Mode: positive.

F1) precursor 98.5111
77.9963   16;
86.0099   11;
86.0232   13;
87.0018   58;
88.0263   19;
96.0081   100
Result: No confident match or formula. Retention time: 2.4 min.

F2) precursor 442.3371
115.0711   9;
117.0899   100 [C6H13O2+];
118.0928   6;
175.1306   67;
176.1351   15;
193.1410   6;
233.1726   19;
251.1936   6;
425.3095   43 [C21H45O8+ (NH3 lost)];
426.3113   10
Result: [M+NH4]+ of C21H44O8; a weak lead is PPG (7), CC(O)COC(C)COC(C)COC(C)COC(C)COC(C)COC(C)CO or something close to it. Another ion of the same compound would help confirm this. Retention time: 2.8 min.

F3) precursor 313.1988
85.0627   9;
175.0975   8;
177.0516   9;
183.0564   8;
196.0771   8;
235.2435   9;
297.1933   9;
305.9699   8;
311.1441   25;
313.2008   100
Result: No annotation. Retention time: 2.9 min.

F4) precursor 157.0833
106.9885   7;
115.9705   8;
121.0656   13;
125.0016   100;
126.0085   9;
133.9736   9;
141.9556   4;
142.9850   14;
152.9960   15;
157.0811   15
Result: Ion formula probably C6H14NaO3+. The call may need more than this one scan. Some main peaks are unassigned, so the spectrum may be mixed. Retention time: 2.0 min.

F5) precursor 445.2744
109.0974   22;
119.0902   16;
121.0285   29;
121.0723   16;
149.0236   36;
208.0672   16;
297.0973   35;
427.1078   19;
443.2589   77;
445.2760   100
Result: No annotation. Retention time: 2.9 min.

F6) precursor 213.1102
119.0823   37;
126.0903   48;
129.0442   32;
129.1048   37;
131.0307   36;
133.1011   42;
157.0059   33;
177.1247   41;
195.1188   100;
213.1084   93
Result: Small ions: 133.1011 C10H13+. Retention time: 2.6 min.

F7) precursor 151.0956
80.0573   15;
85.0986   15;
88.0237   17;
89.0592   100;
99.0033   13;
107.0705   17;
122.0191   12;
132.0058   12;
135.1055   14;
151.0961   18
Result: The ion is C6H15O4+. A better scan would help confirm this. Retention time: 0.6 min.

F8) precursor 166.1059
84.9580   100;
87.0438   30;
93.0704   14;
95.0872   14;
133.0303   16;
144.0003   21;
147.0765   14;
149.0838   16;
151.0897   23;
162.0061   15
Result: Unknown. Retention time: 0.7 min.

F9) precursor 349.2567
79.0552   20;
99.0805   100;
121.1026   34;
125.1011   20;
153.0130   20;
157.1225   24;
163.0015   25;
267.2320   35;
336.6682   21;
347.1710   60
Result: Small ions: 157.1225 C9H17O2+. Retention time: 3.1 min.

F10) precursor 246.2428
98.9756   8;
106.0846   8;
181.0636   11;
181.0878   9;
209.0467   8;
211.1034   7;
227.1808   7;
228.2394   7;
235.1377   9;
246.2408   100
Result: Ion formula probably C14H32NO2+. Retention time: 2.7 min.

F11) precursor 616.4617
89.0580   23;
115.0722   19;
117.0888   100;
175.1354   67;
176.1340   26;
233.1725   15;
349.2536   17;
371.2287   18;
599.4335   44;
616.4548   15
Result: Ion formula probably C30H66NO11+. Retention time: 3.3 min.

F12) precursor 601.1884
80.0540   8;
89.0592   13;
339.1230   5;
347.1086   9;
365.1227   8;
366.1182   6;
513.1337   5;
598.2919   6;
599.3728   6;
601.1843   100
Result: Ion formula probably C28H34NaO13+. Retention time: 2.9 min.

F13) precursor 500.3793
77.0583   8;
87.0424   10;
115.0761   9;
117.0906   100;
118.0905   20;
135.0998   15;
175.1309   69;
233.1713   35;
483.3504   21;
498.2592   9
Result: The ion is C24H54NO9+. Another ion of the same compound would help confirm this. Some main peaks are unassigned, so the spectrum may be mixed. Retention time: 2.9 min.

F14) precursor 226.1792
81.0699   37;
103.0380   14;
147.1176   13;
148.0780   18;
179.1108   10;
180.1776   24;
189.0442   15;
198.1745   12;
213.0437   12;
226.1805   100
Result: The ion is C13H24NO2+. A better scan would help confirm this. Retention time: 3.0 min.

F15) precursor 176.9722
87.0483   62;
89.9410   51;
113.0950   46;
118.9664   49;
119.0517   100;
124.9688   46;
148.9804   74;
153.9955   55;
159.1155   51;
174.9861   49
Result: Ion formula probably CH7O6P2+. A better scan would help confirm this. Some main peaks are unassigned, so the spectrum may be mixed. Retention time: 0.6 min.

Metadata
Acquired on: maXis
Study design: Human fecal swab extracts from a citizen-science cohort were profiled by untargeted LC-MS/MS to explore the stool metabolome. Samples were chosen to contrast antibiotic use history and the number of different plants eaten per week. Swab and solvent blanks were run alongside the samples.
This injection: run type: blank
Project: AMG 500 09202016
